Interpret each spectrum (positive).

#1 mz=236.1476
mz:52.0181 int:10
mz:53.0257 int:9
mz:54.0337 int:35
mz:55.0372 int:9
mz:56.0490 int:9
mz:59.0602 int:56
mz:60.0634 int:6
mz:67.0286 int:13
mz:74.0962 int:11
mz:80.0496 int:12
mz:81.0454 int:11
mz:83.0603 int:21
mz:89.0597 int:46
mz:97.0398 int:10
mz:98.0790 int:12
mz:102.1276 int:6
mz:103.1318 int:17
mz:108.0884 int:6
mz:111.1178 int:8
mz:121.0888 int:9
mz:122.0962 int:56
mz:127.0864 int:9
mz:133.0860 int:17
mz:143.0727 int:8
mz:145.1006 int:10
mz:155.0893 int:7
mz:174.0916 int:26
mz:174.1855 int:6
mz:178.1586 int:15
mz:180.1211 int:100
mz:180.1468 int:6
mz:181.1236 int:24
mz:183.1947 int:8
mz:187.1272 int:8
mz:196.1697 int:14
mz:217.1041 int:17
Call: Small ions: 145.1006 C11H13+, 133.0860 C6H13O3+, 127.0864 C6H11N2O+, 122.0962 C8H12N+, 102.1276 C6H16N+, 97.0398 C4H5N2O+, 89.0597 C4H9O2+, 83.0603 C4H7N2+, 81.0454 C4H5N2+, 80.0496 C5H6N+, 74.0962 C4H12N+, 67.0286 C3H3N2+, 59.0602 C2H7N2+, 56.0490 C3H6N+, 54.0337 C3H4N+, 52.0181 C3H2N+. Possible markers: 133.0860 (polyethylene glycol unit), 89.0597 (polyethylene glycol unit).

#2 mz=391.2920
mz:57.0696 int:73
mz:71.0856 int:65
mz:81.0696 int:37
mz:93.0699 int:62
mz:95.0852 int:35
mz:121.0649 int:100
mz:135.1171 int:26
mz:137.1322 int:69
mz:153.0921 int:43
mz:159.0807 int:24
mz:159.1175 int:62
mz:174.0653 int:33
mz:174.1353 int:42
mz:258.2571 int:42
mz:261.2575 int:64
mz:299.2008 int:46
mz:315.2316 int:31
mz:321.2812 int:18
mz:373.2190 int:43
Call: Small ions: 159.1175 C12H15+, 137.1322 C10H17+, 135.1171 C10H15+, 121.0649 C8H9O+, 95.0852 C7H11+, 93.0699 C7H9+, 81.0696 C6H9+, 71.0856 C5H11+, 57.0696 C4H9+.

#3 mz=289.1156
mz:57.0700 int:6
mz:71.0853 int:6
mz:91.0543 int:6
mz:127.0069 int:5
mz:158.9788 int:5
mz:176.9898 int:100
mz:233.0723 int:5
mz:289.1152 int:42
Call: Small ions: 91.0543 C7H7+, 71.0853 C5H11+, 57.0700 C4H9+.

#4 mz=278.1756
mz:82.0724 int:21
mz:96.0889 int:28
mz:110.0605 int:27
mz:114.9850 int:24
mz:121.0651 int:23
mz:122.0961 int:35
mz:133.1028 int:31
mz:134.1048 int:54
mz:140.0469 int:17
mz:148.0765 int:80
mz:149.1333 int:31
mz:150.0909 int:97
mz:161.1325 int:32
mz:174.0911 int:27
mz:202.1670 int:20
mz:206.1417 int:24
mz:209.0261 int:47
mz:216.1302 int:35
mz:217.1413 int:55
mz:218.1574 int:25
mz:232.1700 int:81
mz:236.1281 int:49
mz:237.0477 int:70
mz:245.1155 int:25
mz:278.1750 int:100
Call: Likely formula C16H23NO3 ([M+H]+, ion C16H24NO3+).
Assigned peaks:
- 110.0605: C6H8NO+
- 121.0651: C8H9O+
- 122.0961: C8H12N+
- 140.0469: C7H8O3+•
- 148.0765: C9H10NO+
- 149.1333: C11H17+
- 150.0909: C9H12NO+
- 161.1325: C12H17+
- 174.0911: C11H12NO+
- 232.1700: C15H22NO+
- 236.1281: C13H18NO3+
- 278.1750: C16H24NO3+ precursor

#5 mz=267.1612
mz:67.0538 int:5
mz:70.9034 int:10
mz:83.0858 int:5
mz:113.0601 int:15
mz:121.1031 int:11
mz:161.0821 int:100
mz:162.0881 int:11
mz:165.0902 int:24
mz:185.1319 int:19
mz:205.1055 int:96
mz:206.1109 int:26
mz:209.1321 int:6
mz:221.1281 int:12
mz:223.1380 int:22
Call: Neutral losses: C6H10O4 to 121.1031. Small ions: 161.0821 C8H9N4+, 113.0601 C6H9O2+.

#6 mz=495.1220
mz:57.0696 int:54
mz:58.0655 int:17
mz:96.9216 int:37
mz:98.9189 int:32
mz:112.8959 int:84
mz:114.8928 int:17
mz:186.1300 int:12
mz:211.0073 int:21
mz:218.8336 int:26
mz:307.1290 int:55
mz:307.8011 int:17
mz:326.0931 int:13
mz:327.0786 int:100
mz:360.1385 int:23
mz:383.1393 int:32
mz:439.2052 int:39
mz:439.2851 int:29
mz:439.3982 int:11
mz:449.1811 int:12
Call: Small ions: 58.0655 C3H8N+, 57.0696 C4H9+.

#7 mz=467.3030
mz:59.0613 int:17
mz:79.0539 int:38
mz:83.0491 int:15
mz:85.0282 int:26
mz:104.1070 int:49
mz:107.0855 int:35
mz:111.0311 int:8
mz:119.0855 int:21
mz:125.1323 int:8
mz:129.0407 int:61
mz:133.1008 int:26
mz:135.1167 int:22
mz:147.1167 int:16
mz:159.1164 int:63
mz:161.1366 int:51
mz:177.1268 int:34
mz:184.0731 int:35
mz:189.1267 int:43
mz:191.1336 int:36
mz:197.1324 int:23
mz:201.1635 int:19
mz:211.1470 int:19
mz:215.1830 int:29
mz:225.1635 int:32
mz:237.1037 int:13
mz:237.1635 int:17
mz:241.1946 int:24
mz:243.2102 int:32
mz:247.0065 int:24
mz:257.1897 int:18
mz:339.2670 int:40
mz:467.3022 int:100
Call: Small ions: 159.1164 C12H15+, 147.1167 C11H15+, 135.1167 C10H15+, 133.1008 C10H13+, 125.1323 C9H17+, 119.0855 C9H11+, 107.0855 C8H11+, 104.1070 C5H14NO+, 85.0282 C4H5O2+, 83.0491 C5H7O+, 79.0539 C6H7+. Possible markers: 104.1070 (choline).

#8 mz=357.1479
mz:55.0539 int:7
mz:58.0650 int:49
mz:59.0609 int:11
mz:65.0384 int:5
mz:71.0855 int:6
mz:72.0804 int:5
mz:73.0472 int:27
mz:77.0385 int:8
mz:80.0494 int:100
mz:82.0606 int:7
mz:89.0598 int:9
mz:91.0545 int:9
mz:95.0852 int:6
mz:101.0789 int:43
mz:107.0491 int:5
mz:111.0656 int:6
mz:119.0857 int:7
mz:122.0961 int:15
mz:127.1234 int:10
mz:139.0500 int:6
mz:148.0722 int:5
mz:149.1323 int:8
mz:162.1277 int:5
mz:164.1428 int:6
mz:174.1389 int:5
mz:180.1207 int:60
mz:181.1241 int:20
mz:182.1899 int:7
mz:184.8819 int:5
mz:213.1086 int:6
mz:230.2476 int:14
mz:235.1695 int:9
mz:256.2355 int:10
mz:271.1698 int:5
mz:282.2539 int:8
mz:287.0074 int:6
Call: Small ions: 164.1428 C11H18N+, 162.1277 C11H16N+, 149.1323 C11H17+, 139.0500 C6H7N2O2+, 127.1234 C7H15N2+, 122.0961 C8H12N+, 119.0857 C9H11+, 107.0491 C7H7O+, 95.0852 C7H11+, 91.0545 C7H7+, 89.0598 C4H9O2+, 80.0494 C5H6N+, 77.0385 C6H5+, 71.0855 C5H11+, 65.0384 C5H5+, 59.0609 C2H7N2+, 58.0650 C3H8N+, 55.0539 C4H7+.

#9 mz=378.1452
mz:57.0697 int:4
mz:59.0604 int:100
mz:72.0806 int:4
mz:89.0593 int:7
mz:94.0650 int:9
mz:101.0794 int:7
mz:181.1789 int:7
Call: Tentative formulas, best first: C21H20N3O4+, score 0.76. The first would be C21H19N3O4 as [M+H]+. Under C21H20N3O4+: main product ions: 94.0650 C6H8N+, 72.0806 C4H10N+, 59.0604 C2H7N2+, 57.0697 C4H9+.

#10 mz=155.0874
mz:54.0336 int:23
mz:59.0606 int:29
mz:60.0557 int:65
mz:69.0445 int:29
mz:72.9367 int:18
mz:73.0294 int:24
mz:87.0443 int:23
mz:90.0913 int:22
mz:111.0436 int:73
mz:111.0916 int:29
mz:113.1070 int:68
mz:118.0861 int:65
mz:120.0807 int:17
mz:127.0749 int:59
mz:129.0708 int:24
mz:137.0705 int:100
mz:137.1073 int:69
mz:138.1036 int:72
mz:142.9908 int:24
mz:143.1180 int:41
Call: No annotation.

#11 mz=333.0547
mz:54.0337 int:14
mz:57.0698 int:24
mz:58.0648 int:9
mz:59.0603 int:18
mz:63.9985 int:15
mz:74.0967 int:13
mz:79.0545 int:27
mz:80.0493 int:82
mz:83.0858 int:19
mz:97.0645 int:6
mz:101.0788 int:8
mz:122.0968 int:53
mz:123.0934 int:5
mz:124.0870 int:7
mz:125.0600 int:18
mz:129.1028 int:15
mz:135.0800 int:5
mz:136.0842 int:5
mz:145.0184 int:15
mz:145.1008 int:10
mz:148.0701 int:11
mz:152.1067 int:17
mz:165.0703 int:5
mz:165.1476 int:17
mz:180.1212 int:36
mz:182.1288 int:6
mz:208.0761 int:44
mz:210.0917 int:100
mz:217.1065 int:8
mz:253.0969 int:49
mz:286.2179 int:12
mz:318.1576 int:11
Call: Tentative formulas, best first: C15H13N2O5S+, score 0.65. The first would be C15H12N2O5S as [M+H]+. Under C15H13N2O5S+: assigned ions: 253.0969 C15H13N2O2+, 210.0917 C14H12NO+, 208.0761 C14H10NO+, 165.0703 C13H9+, 125.0600 C7H9O2+, 80.0493 C5H6N+, 79.0545 C6H7+, 54.0337 C3H4N+. Neutral losses: SO3 to 253.0969.

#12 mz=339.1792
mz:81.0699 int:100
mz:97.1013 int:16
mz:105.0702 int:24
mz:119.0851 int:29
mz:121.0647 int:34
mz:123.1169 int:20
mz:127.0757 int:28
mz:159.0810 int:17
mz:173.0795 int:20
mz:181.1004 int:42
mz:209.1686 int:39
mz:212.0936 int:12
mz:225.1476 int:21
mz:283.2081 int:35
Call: Small ions: 127.0757 C7H11O2+, 123.1169 C9H15+, 121.0647 C8H9O+, 119.0851 C9H11+, 105.0702 C8H9+, 97.1013 C7H13+, 81.0699 C6H9+.

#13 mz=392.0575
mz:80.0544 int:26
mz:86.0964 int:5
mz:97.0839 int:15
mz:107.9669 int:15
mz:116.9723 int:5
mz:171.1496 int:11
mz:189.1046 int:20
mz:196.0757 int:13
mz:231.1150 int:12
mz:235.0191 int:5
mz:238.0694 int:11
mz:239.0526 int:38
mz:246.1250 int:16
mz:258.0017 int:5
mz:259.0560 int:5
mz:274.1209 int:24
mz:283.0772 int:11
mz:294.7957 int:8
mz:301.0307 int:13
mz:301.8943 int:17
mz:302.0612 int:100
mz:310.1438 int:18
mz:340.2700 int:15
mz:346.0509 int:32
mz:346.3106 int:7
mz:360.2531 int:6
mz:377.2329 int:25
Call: Neutral losses: CH2O2 to 346.0509. Small ions: 171.1496 C9H19N2O+, 86.0964 C5H12N+.

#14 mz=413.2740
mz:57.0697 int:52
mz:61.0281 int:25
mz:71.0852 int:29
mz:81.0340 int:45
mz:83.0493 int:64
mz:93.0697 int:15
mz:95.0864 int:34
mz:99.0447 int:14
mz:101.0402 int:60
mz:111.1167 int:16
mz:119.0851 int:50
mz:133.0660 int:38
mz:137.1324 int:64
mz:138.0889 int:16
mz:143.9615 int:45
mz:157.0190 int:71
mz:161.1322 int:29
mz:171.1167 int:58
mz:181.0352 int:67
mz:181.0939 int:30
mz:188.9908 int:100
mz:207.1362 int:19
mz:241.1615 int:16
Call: Small ions: 171.1167 C13H15+, 161.1322 C12H17+, 137.1324 C10H17+, 119.0851 C9H11+, 111.1167 C8H15+, 99.0447 C5H7O2+, 93.0697 C7H9+, 83.0493 C5H7O+, 81.0340 C5H5O+, 71.0852 C5H11+, 61.0281 C2H5O2+, 57.0697 C4H9+.

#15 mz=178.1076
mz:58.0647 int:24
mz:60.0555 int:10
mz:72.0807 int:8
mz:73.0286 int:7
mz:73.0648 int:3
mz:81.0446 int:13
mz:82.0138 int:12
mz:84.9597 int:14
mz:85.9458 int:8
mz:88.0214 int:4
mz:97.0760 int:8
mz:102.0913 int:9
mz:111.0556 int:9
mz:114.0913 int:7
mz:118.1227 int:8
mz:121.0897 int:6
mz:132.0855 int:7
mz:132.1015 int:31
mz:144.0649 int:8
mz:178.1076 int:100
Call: Likely formula C7H15NO4 ([M+H]+, ion C7H16NO4+). Class: Carboxylic acids and derivatives.
Assigned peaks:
- 58.0647: C3H8N+
- 72.0807: C4H10N+
- 73.0286: C3H5O2+
- 73.0648: C4H9O+
- 102.0913: C5H12NO+
- 114.0913: C6H12NO+
- 132.1015: C6H14NO2+
- 144.0649: C6H10NO3+
- 178.1076: C7H16NO4+ precursor
Possible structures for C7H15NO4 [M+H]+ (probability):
- 2-(2,3-dihydroxypropylamino)butanoic acid, CCC(NCC(O)CO)C(=O)O: 0.22
- none of these: 0.78

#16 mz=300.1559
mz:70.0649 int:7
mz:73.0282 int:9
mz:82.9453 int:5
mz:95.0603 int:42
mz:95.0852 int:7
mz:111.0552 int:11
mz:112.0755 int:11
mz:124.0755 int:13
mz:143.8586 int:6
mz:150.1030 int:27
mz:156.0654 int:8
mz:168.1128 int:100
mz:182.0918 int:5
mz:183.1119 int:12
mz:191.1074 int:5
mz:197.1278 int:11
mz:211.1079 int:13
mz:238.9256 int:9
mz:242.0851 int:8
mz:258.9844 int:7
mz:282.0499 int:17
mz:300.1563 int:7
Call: Tentative composition C13H22N3O5+.
Assigned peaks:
- 70.0649: C4H8N+
- 73.0282: C3H5O2+
- 95.0603: C5H7N2+
- 95.0852: C7H11+
- 111.0552: C5H7N2O+
- 112.0755: C6H10NO+
- 124.0755: C7H10NO+
- 150.1030: C8H12N3+
- 156.0654: C7H10NO3+
- 168.1128: C8H14N3O+
- 182.0918: C8H12N3O2+
- 183.1119: C9H15N2O2+
- 191.1074: C12H15O2+
- 197.1278: C10H17N2O2+
- 211.1079: C10H15N2O3+
- 300.1563: C13H22N3O5+ precursor
